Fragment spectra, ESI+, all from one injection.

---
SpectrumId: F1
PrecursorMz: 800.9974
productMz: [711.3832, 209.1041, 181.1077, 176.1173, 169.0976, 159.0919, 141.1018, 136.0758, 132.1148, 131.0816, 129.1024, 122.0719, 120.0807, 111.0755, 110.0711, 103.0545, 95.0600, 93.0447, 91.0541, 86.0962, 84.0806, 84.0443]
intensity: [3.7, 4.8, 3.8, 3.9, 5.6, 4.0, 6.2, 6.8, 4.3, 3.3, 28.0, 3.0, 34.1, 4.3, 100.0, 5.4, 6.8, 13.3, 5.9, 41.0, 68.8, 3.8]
By mass alone: 141.1018 C7H13N2O+, 136.0758 C8H10NO+, 129.1024 C6H13N2O+, 120.0807 C8H10N+, 110.0711 C5H8N3+, 103.0545 C8H7+, 95.0600 C5H7N2+, 93.0447 C5H5N2+, 91.0541 C7H7+, 86.0962 C5H12N+, 84.0806 C5H10N+. No formula scored well. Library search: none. The spectrum may be mixed. Elutes at 16.7 min. Energy setting: 50.

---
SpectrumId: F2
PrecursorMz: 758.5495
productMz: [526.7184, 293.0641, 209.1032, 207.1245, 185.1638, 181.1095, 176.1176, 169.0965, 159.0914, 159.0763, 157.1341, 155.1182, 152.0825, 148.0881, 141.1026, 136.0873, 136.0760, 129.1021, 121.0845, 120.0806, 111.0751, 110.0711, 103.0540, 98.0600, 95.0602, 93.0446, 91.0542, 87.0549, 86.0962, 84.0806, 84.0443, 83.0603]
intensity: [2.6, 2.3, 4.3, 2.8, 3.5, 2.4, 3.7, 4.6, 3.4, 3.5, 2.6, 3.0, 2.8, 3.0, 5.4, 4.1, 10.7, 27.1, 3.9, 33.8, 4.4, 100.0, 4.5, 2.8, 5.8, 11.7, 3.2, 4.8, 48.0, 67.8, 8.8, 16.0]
By mass alone: 136.0760 C8H10NO+, 129.1021 C6H13N2O+, 120.0806 C8H10N+, 110.0711 C5H8N3+, 95.0602 C5H7N2+, 93.0446 C5H5N2+, 86.0962 C5H12N+, 84.0806 C5H10N+, 84.0443 C4H6NO+, 83.0603 C4H7N2+. No formula scored well. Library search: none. The spectrum may be mixed. Elutes at 16.7 min. Energy setting: 50.

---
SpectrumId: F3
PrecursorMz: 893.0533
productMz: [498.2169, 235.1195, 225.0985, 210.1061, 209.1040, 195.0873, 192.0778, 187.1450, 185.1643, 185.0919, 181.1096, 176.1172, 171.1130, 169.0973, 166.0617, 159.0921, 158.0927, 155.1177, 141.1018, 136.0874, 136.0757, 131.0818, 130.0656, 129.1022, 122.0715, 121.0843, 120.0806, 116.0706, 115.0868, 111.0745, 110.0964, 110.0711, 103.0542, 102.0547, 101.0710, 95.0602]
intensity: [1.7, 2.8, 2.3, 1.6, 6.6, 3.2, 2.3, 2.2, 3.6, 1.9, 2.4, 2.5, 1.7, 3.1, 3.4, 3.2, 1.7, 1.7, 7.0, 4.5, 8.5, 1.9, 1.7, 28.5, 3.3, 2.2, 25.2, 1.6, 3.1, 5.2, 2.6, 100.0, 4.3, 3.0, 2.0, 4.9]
By mass alone: 141.1018 C7H13N2O+, 136.0757 C8H10NO+, 129.1022 C6H13N2O+, 120.0806 C8H10N+, 110.0711 C5H8N3+. No formula scored well. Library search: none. Elutes at 16.7 min. Energy setting: 50.

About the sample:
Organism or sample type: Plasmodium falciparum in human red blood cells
Mass spectrometer: Thermo Orbitrap Exploris 240
Health: infected
Time: 8 h
Strain: PfD7-GFP
Dose: 41 µM
Material: red blood cells
Sample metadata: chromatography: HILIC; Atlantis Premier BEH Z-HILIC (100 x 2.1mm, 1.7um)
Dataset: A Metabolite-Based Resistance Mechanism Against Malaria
